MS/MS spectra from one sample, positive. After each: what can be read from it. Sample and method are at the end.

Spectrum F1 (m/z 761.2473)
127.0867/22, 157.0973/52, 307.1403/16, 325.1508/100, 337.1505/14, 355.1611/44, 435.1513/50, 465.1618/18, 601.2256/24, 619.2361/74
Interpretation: By mass alone: 157.0973 C7H13N2O2+, 127.0867 C6H11N2O+. No confident formula. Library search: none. Observed at 95 s.

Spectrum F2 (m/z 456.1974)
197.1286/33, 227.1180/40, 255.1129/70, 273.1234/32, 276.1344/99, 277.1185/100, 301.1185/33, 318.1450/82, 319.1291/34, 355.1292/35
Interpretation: Neutral losses: C6H12O6 to 276.1344. No confident formula. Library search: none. Observed at 95 s.

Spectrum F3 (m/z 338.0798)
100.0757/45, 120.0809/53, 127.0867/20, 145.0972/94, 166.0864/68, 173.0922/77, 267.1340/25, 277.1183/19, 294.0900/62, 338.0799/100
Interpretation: Neutral losses: CO2 to 294.0900. By mass alone: 173.0922 C7H13N2O3+, 127.0867 C6H11N2O+, 120.0809 C8H10N+, 100.0757 C5H10NO+. Often a marker: 120.0809 (phenylalanine immonium); isomers are possible. No confident formula. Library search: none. Observed at 95 s.

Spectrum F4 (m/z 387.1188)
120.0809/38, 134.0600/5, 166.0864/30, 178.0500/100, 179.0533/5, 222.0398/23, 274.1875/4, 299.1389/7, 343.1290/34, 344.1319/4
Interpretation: Neutral losses: CO2 to 343.1290. Main product ions: 343.1290 C18H19N2O5+, 178.0500 C9H8NO3+, 166.0864 C9H12NO2+, 120.0809 C8H10N+. C19H19N2O7+; most likely C19H18N2O7 as [M+H]+. No structure assigned. Observed at 96 s.

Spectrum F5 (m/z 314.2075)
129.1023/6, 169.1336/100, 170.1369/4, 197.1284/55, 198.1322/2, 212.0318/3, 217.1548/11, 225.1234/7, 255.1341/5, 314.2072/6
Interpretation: Assigned ions: 225.1234 C11H17N2O3+, 217.1548 C10H21N2O3+, 197.1284 C10H17N2O2+, 169.1336 C9H17N2O+. [M+H]+ of C15H27N3O4; probably Pro-Val-Val, CC(C)C(NC(=O)C(NC(=O)C1CCCN1)C(C)C)C(=O)O or a near isomer. Likely class: Polypeptides. Observed at 96 s.
Chance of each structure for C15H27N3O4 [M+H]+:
  Pro-Val-Val, CC(C)C(NC(=O)C(NC(=O)C1CCCN1)C(C)C)C(=O)O (0.78)
  none of these (0.22)

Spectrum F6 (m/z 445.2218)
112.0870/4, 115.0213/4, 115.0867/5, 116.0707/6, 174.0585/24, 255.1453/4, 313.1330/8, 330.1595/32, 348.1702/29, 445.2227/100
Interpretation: By mass alone: 116.0707 C5H10NO2+, 115.0867 C5H11N2O+, 112.0870 C5H10N3+. No confident formula. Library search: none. Observed at 97 s.

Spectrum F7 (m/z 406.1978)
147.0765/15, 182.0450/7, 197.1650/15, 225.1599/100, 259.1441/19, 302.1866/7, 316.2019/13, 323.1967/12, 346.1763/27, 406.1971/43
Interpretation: Neutral losses: C2H4O2 to 346.1763. By mass alone: 147.0765 C5H11N2O3+. Tentative formulas, best first: C20H28N3O6+, score 0.65. Top candidate: [M+H]+ of C20H27N3O6. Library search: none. Observed at 98 s.

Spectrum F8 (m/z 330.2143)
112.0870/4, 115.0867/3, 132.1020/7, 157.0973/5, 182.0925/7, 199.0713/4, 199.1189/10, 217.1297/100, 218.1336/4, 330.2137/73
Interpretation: Main product ions: 217.1297 C8H17N4O3+, 199.1189 C8H15N4O2+. Tentative composition C14H28N5O4+. Observed at 98 s.

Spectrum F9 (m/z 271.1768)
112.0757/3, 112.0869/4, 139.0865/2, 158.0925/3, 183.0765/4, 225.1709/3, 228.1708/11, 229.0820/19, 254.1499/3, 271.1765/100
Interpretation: Neutral losses: NH3 to 254.1499, HNCO to 228.1708, CH2O2 to 225.1709. By mass alone: 158.0925 C6H12N3O2+, 139.0865 C7H11N2O+, 112.0869 C5H10N3+, 112.0757 C6H10NO+. No confident formula. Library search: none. Observed at 101 s.

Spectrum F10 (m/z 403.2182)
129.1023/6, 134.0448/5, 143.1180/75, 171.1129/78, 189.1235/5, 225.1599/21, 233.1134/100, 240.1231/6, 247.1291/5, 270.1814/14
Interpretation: C17H31N4O7+; most likely C17H30N4O7 as [M+H]+. No structure assigned. Observed at 101 s.
Chance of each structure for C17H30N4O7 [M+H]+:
  CC(N)C(=O)NC(C(=O)NC(C(=O)NC(CC(=O)O)C(=O)O)C(C)C)C(C)C (in silico) (0.08)
  CCC(C)C(NC(=O)CN)C(=O)NC(C(=O)NC(CC(=O)O)C(=O)O)C(C)C (in silico) (0.03)
  none of these (0.89)

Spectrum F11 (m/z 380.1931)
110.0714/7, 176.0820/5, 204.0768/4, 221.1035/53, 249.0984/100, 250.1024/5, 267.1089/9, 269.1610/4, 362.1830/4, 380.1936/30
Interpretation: C17H26N5O5+; most likely C17H25N5O5 as [M+H]+. No structure assigned. Likely class: Polypeptides. Observed at 102 s.

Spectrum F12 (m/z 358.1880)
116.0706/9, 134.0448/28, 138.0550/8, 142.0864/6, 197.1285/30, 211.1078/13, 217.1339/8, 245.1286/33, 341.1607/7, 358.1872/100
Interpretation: Neutral losses: NH3 to 341.1607. Tentative composition C18H24N5O3+. Observed at 102 s.

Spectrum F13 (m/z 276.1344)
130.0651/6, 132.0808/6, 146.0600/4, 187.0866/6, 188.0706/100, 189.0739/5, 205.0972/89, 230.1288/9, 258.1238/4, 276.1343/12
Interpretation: [M+H]+ of C14H17N3O3; probably Alanyl-tryptophan, CC(N)C(=O)NC(Cc1c[nH]c2ccccc12)C(=O)O or a near isomer. Likely class: Carboxylic acids and derivatives. Observed at 103 s.
Chance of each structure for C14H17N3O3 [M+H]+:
  Alanyl-tryptophan, CC(N)C(=O)NC(Cc1c[nH]c2ccccc12)C(=O)O (0.73)
  none of these (0.27)

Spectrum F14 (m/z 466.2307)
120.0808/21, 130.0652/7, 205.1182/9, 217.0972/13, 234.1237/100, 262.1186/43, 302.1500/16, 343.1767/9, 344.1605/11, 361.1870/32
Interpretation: C21H32N5O7+; most likely C21H31N5O7 as [M+H]+. No structure assigned. Likely class: Polypeptides. Observed at 107 s.

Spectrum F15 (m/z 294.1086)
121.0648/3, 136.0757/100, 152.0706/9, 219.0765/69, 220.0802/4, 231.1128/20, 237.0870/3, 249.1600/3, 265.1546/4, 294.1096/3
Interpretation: Neutral losses: C2H5NO2 to 219.0765. Main product ions: 219.0765 C11H11N2O3+, 136.0757 C8H10NO+. Tentative composition C13H16N3O5+. Observed at 107 s.

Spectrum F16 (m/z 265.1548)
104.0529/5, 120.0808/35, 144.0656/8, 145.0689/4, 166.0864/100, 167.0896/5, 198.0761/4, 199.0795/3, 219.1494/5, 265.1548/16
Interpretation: Main product ions: 219.1494 C13H19N2O+, 166.0864 C9H12NO2+, 144.0656 C6H10NO3+, 120.0808 C8H10N+. [M+H]+ of C14H20N2O3; a weak lead is 2-(5-aminopentanoylamino)-3-phenylpropanoic acid, NCCCCC(=O)NC(Cc1ccccc1)C(=O)O or something close to it. Likely class: Carboxylic acids and derivatives. Observed at 109 s.
Chance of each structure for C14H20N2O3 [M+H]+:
  2-(5-aminopentanoylamino)-3-phenylpropanoic acid, NCCCCC(=O)NC(Cc1ccccc1)C(=O)O (0.12)
  2-(4-aminopentanoylamino)-3-phenylpropanoic acid, CC(N)CCC(=O)NC(Cc1ccccc1)C(=O)O (0.11)
  2-[(4-amino-2-methylbutanoyl)amino]-3-phenylpropanoic acid, CC(CCN)C(=O)NC(Cc1ccccc1)C(=O)O (0.04)
  none of these (0.73)

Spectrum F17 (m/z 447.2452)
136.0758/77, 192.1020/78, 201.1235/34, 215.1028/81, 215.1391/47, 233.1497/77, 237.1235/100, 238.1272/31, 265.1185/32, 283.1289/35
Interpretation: Assigned ions: 237.1235 C12H17N2O3+, 215.1028 C9H15N2O4+, 192.1020 C11H14NO2+. Tentative composition C19H35N4O8+. Observed at 109 s.

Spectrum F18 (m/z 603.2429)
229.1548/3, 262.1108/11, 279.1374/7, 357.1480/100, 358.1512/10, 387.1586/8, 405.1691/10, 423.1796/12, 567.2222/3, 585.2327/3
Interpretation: Neutral losses: C6H12O6 to 423.1796. No confident formula. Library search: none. Observed at 110 s.

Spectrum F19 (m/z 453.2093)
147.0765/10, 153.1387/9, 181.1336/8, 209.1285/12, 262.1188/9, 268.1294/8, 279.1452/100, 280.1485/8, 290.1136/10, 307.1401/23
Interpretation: By mass alone: 153.1387 C9H17N2+, 147.0765 C5H11N2O3+. Tentative formulas, best first: C19H29N6O7+, score 0.32. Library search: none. Observed at 110 s.

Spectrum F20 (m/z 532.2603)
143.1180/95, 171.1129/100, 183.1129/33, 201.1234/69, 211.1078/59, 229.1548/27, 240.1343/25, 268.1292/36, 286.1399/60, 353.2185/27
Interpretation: Fragments: 171.1129 C8H15N2O2+, 143.1180 C7H15N2O+. Tentative composition C22H38N5O10+. Observed at 112 s.

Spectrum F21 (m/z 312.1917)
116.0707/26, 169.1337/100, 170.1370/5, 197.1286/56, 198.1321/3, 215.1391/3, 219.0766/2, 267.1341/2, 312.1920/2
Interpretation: Assigned ions: 197.1286 C10H17N2O2+, 169.1337 C9H17N2O+, 116.0707 C5H10NO2+. [M+H]+ of C15H25N3O4; a weak lead is Pro-Val-Pro, CC(C)C(NC(=O)C1CCCN1)C(=O)N1CCCC1C(=O)O or something close to it. Likely class: Carboxylic acids and derivatives. Observed at 112 s.
Chance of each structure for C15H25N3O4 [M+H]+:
  Pro-Val-Pro, CC(C)C(NC(=O)C1CCCN1)C(=O)N1CCCC1C(=O)O (0.30)
  Val-pro-pro, CC(C)C(N)C(=O)N1CCCC1C(=O)N1CCCC1C(=O)O (0.11)
  none of these (0.59)

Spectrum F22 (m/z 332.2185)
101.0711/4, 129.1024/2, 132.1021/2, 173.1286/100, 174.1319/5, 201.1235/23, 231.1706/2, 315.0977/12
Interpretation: C15H30N3O5+; most likely C15H29N3O5 as [M+H]+. No structure assigned. Observed at 113 s.
Chance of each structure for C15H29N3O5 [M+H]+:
  Thr-Val-Leu, CC(C)CC(NC(=O)C(NC(=O)C(N)C(C)O)C(C)C)C(=O)O (0.21)
  Thr-Val-Ile, CCC(C)C(NC(=O)C(NC(=O)C(N)C(C)O)C(C)C)C(=O)O (0.09)
  none of these (0.70)

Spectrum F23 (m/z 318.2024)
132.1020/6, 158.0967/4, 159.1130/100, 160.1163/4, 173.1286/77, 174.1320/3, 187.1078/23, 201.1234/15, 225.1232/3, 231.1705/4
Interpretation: C14H28N3O5+; most likely C14H27N3O5 as [M+H]+. No structure assigned. Likely class: Carboxylic acids and derivatives. Observed at 114 s.
Chance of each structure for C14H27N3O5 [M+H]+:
  Ser-Val-Leu, CC(C)CC(NC(=O)C(NC(=O)C(N)CO)C(C)C)C(=O)O (0.25)
  Ser-Val-Ile, CCC(C)C(NC(=O)C(NC(=O)C(N)CO)C(C)C)C(=O)O (0.12)
  none of these (0.63)

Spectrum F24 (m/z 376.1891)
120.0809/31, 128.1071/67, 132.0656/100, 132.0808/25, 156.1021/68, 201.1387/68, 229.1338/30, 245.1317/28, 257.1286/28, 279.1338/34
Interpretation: By mass alone: 156.1021 C8H14NO2+, 132.0808 C9H10N+, 132.0656 C5H10NO3+, 128.1071 C7H14NO+, 120.0809 C8H10N+. Often a marker: 120.0809 (phenylalanine immonium); isomers are possible. Tentative formulas, best first: C16H30N3O5S+, score 0.48. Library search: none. Observed at 117 s.

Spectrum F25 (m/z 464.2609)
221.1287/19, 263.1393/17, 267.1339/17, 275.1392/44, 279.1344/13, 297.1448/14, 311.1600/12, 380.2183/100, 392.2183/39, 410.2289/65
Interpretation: Neutral losses: 3 H2O to 410.2289. No confident formula. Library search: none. Observed at 119 s.

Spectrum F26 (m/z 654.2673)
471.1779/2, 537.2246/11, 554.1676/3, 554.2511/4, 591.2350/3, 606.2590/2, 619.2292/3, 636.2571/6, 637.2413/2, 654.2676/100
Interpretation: Neutral losses: NH3 to 637.2413, H2O to 636.2571, H2O + NH3 to 619.2292. Tentative formulas, best first: C33H40N3O11+, score 0.26; C34H44N3O6S2+, score 0.12. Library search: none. Observed at 121 s.

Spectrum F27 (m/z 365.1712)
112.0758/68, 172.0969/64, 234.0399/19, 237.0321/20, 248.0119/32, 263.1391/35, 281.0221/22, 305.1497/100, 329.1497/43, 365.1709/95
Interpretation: Neutral losses: 2 H2O to 329.1497, C2H4O2 to 305.1497. Tentative composition C18H25N2O6+. A better scan would help confirm this. Observed at 123 s.

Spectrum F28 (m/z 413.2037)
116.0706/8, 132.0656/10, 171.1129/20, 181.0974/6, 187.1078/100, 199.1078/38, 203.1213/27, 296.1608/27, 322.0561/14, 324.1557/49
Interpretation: C18H29N4O7+; most likely C18H28N4O7 as [M+H]+. No structure assigned. Observed at 123 s.

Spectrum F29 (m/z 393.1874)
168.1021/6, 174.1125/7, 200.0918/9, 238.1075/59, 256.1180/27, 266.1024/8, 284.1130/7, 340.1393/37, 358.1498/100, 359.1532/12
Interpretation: Neutral losses: H2O + NH3 to 358.1498. By mass alone: 174.1125 C8H16NO3+. No confident formula. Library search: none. Observed at 123 s.

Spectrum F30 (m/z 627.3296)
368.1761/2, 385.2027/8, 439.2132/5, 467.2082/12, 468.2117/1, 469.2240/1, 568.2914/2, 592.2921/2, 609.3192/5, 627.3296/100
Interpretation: Neutral losses: H2O to 609.3192, H2O + NH3 to 592.2921. Tentative formulas, best first: C34H47N2O9+, score 0.20. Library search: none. Observed at 124 s.

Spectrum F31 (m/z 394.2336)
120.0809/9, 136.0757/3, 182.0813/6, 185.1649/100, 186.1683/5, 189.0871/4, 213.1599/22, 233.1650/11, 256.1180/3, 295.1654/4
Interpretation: Fragments: 233.1650 C14H21N2O+, 213.1599 C11H21N2O2+, 185.1649 C10H21N2O+, 120.0809 C8H10N+. [M+H]+ of C20H31N3O5; a weak lead is Val-Leu-Tyr, CC(C)CC(NC(=O)C(N)C(C)C)C(=O)NC(Cc1ccc(O)cc1)C(=O)O or something close to it. Likely class: Polypeptides. Observed at 128 s.

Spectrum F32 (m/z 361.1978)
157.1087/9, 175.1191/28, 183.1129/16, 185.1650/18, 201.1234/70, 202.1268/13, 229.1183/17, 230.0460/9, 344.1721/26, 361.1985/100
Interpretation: Neutral losses: NH3 to 344.1721, C6H8O6 to 185.1650. By mass alone: 157.1087 C6H13N4O+. No confident formula. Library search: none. Observed at 128 s.

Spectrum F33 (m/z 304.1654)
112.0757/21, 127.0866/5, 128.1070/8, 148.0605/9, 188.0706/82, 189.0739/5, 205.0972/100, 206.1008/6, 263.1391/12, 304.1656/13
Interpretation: [M+H]+ of C16H21N3O3; a weak lead is Val-trp, CC(C)C(N)C(=O)NC(Cc1c[nH]c2ccccc12)C(=O)O or something close to it. Likely class: Carboxylic acids and derivatives. Observed at 130 s.
Chance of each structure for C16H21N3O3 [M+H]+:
  Val-trp, CC(C)C(N)C(=O)NC(Cc1c[nH]c2ccccc12)C(=O)O (0.58)
  2-(2-aminopentanoylamino)-3-(1H-indol-3-yl)propanoic acid, CCCC(N)C(=O)NC(Cc1c[nH]c2ccccc12)C(=O)O (0.05)
  NCCCCC(=O)NC(Cc1c[nH]c2ccccc12)C(=O)O (in silico) (0.03)
  none of these (0.34)

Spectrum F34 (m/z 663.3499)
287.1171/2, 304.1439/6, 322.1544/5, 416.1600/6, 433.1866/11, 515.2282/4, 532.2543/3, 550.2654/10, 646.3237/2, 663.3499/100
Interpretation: Neutral losses: NH3 to 646.3237. No confident formula. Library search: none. Observed at 131 s.

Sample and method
Organism: Streptomyces sp. BK042
Instrument: Q Exactive
Run details: material: culture supernatant; strain: Streptomyces sp. BK042; method: C18 reverse phase, positive mode, Q Exactive; medium: R2A; extract: methanol-water (1:1)
Data set: Populus trees 153 microbial isolates
Tags: Populus tree, Plant-microbiome
